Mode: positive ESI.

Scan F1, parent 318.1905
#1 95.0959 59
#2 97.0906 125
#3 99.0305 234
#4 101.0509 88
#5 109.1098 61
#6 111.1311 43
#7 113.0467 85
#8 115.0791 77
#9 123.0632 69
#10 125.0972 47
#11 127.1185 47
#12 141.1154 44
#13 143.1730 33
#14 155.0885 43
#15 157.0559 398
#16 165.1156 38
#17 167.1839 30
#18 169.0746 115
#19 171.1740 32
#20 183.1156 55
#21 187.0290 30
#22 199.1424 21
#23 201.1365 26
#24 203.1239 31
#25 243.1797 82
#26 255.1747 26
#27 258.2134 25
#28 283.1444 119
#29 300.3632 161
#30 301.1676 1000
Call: Tentative composition C15H28NO6+. This scan alone may not settle the call. Eluted at 10.5 min.

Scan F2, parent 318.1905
#1 95.0850 62 [C7H11+]
#2 97.0644 418 [C6H9O+]
#3 99.0437 1000 [C5H7O2+]
#4 99.0797 27
#5 101.0594 121 [C5H9O2+]
#6 109.0644 56 [C7H9O+]
#7 109.1009 30
#8 111.0439 52 [C6H7O2+]
#9 111.0803 44 [C7H11O+]
#10 113.0593 128 [C6H9O2+]
#11 115.0750 368 [C6H11O2+]
#12 121.1008 21
#13 123.0802 84 [C8H11O+]
#14 125.0594 54 [C7H9O2+]
#15 127.0755 47 [C7H11O2+]
#16 137.0954 51 [C9H13O+]
#17 141.0911 57 [C8H13O2+]
#18 142.0989 48
#19 143.0703 27
#20 145.0502 48 [C6H9O4+]
#21 153.0912 24
#22 155.0706 29
#23 157.0857 455 [C8H13O3+]
#24 165.0909 36
#25 167.1072 24
#26 169.0858 71 [C9H13O3+]
#27 179.1055 22
#28 203.0905 31
#29 257.9936 34
#30 276.0051 30
#31 301.1304 23
Call: Ion C15H28NO6+, likely [M+NH4]+ of C15H24O6; structure open. Confidence 0.87. Eluted at 10.5 min.
Chance of each structure for C15H24O6 [M+NH4]+: CC=COC1C(C2COC(C)(C)O2)OC2OC(C)(C)OC21 0.11; other 0.89

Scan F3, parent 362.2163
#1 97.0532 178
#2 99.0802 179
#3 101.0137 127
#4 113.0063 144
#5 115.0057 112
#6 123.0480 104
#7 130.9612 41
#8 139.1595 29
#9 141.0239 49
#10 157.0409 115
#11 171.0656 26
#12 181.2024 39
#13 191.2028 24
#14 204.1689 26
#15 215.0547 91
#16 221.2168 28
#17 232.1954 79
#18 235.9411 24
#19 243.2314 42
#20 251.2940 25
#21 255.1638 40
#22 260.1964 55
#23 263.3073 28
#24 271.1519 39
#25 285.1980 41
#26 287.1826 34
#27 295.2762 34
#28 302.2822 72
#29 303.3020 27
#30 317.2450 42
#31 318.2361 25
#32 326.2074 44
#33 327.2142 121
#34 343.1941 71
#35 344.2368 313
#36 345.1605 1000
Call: The ion is C17H32NO7+. This scan alone may not settle the call. Some main peaks are unassigned, so the spectrum may be mixed. Eluted at 10.7 min.

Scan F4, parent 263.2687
#1 104.9921 147
#2 123.0803 34
#3 123.1168 22
#4 132.1381 1000 [C7H18NO+]
#5 137.0961 30
#6 203.1060 31
#7 205.0848 27
#8 217.1218 24
#9 217.1589 33
#10 227.1436 23
#11 245.1171 44
#12 245.1533 73
#13 245.1899 26
#14 245.2263 35
Call: Tentative composition C14H35N2O2+. Confidence 0.74. Eluted at 10.6 min.

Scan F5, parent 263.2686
#1 104.9920 110
#2 121.1011 23
#3 123.0804 32
#4 123.1166 21
#5 132.1381 1000 [C7H18NO+]
#6 137.0959 32
#7 175.1115 21
#8 203.1063 39
#9 205.0852 24
#10 205.1215 21
#11 217.1217 29
#12 217.1584 29
#13 245.1169 35
#14 245.1532 75
#15 245.1900 26
#16 245.2260 33
Call: Tentative composition C14H35N2O2+. Confidence 0.74. Eluted at 10.7 min.

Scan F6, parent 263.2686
#1 104.9920 105
#2 109.1009 24
#3 123.0801 40
#4 132.1381 1000 [C7H18NO+]
#5 137.0961 35
#6 203.1063 30
#7 217.1214 24
#8 217.1584 29
#9 245.1169 35
#10 245.1531 64
#11 245.1897 24
#12 245.2268 28
Call: Tentative composition C14H35N2O2+. Confidence 0.74. Eluted at 11.0 min.

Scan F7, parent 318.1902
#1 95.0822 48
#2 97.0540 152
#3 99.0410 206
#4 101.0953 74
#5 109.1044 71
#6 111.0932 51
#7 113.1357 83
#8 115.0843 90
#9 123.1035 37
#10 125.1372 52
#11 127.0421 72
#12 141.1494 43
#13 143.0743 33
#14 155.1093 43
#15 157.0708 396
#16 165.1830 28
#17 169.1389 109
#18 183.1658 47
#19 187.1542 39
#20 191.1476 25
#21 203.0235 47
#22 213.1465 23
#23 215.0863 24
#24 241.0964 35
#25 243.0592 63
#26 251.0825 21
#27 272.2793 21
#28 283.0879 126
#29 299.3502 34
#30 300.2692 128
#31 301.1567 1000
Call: The ion is C15H28NO6+. This scan alone may not settle the call. Some main peaks are unassigned, so the spectrum may be mixed. Eluted at 11.0 min.

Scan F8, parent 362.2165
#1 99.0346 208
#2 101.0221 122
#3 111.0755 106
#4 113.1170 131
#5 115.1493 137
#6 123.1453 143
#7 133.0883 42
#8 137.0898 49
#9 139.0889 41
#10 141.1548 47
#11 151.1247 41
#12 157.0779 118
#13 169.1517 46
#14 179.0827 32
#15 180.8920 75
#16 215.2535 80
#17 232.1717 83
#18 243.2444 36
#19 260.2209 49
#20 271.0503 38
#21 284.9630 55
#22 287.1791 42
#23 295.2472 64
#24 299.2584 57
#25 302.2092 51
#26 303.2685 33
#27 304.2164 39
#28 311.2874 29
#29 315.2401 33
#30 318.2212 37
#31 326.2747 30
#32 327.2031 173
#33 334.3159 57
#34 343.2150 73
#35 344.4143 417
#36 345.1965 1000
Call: The ion is C17H32NO7+. This scan alone may not settle the call. Some main peaks are unassigned, so the spectrum may be mixed. Eluted at 11.0 min.

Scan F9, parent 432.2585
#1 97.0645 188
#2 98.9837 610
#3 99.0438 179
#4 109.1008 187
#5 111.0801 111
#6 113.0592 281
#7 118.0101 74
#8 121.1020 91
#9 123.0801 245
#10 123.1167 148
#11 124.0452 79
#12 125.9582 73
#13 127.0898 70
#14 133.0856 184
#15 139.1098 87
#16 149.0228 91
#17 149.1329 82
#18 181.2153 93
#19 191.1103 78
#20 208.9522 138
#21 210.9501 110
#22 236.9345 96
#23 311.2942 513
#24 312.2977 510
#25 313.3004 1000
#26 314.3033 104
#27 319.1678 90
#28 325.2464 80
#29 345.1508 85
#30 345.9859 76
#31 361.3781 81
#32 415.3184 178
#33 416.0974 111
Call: By mass alone: 133.0856 C6H13O3+, 123.1167 C9H15+, 123.0801 C8H11O+, 113.0592 C6H9O2+, 111.0801 C7H11O+, 109.1008 C8H13+, 99.0438 C5H7O2+, 97.0645 C6H9O+. Commonly read as 133.0856 (polyethylene glycol unit), though other structures fit. No confident formula. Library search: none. Eluted at 10.6 min.

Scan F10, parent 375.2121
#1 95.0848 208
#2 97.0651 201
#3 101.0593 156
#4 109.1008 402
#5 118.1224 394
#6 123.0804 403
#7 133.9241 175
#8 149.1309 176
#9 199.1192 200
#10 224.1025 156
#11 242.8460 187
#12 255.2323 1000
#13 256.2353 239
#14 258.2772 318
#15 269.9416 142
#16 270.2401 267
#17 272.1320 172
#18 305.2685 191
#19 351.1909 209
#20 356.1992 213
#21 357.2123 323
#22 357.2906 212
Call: By mass alone: 123.0804 C8H11O+, 118.1224 C6H16NO+, 109.1008 C8H13+, 101.0593 C5H9O2+, 97.0651 C6H9O+, 95.0848 C7H11+. Candidate ion formulas, none certain: C17H31N2O7+, score 0.16. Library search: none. Eluted at 10.8 min.

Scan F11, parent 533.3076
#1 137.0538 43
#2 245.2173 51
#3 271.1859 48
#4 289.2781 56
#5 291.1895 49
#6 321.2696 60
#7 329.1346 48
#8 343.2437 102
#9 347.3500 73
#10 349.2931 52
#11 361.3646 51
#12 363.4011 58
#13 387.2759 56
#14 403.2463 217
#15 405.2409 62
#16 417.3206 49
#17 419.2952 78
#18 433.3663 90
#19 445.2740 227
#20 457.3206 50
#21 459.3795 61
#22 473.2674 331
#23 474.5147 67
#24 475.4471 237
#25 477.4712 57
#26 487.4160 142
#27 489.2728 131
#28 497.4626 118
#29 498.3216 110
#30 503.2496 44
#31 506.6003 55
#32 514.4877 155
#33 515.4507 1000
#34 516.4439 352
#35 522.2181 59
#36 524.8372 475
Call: Tentative composition C28H46NaO8+. This scan alone may not settle the call. Some main peaks are unassigned, so the spectrum may be mixed. Eluted at 11.1 min.

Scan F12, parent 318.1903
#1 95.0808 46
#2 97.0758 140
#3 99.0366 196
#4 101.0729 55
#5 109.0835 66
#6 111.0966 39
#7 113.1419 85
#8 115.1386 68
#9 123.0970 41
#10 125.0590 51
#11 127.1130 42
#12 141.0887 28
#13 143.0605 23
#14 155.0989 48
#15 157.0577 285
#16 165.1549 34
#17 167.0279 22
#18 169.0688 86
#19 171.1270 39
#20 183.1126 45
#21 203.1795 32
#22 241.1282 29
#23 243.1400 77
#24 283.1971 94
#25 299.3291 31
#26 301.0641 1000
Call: The ion is C15H28NO6+. This scan alone may not settle the call. Some main peaks are unassigned, so the spectrum may be mixed. Eluted at 10.8 min.

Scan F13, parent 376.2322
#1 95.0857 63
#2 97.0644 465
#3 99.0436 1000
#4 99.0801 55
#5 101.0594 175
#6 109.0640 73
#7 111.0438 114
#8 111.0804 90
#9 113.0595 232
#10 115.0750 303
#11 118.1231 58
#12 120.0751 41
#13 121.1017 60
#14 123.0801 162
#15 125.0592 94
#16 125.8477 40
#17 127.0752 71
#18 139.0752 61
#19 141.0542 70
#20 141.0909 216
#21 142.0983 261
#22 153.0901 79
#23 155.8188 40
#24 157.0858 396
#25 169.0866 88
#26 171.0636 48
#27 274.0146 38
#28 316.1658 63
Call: Candidate ion formulas, none certain: C18H34NO7+, score 0.85. Assuming C18H34NO7+: peaks explained: 157.0858 C8H13O3+, 153.0901 C9H13O2+, 141.0909 C8H13O2+, 141.0542 C7H9O3+, 139.0752 C8H11O2+, 127.0752 C7H11O2+, 125.0592 C7H9O2+, 123.0801 C8H11O+, 121.1017 C9H13+, 115.0750 C6H11O2+, 113.0595 C6H9O2+, 111.0804 C7H11O+, 111.0438 C6H7O2+, 109.0640 C7H9O+, 101.0594 C5H9O2+, 99.0801 C6H11O+, 99.0436 C5H7O2+, 97.0644 C6H9O+, 95.0857 C7H11+. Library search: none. Eluted at 10.7 min.

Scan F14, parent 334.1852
#1 95.0857 225 [C7H11+]
#2 97.0643 1000 [C6H9O+]
#3 99.0436 591 [C5H7O2+]
#4 101.0595 530 [C5H9O2+]
#5 104.0256 151 [C7H4O+•]
#6 109.0642 354 [C7H9O+]
#7 113.0595 410 [C6H9O2+]
#8 115.0751 452 [C6H11O2+]
#9 123.0807 362 [C8H11O+]
#10 131.0697 464 [C6H11O3+]
#11 134.8728 179
#12 169.0857 422 [C9H13O3+]
#13 215.1278 545 [C11H19O4+]
#14 261.1659 139
#15 296.1232 150
#16 316.1864 156
Call: Tentative composition C15H28NO7+. The call may need more than this one scan. Confidence 0.80. Eluted at 10.8 min.

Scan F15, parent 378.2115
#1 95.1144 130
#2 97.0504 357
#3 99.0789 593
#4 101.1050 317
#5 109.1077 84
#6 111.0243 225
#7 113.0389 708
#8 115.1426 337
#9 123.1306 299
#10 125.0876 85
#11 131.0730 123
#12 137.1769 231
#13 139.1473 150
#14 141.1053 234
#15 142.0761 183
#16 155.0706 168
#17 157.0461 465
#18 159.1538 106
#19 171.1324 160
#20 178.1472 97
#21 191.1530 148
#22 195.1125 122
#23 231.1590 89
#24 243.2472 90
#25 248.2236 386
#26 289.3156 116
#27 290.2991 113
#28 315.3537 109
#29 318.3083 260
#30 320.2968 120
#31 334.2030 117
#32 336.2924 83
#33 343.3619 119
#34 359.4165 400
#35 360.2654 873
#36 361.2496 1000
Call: By mass alone: 139.1473 C10H19+, 113.0389 C9H5+, 97.0504 C3H5N4+. No confident formula. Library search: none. Eluted at 11.1 min.

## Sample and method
Instrument: LTQ Velos ETD
Run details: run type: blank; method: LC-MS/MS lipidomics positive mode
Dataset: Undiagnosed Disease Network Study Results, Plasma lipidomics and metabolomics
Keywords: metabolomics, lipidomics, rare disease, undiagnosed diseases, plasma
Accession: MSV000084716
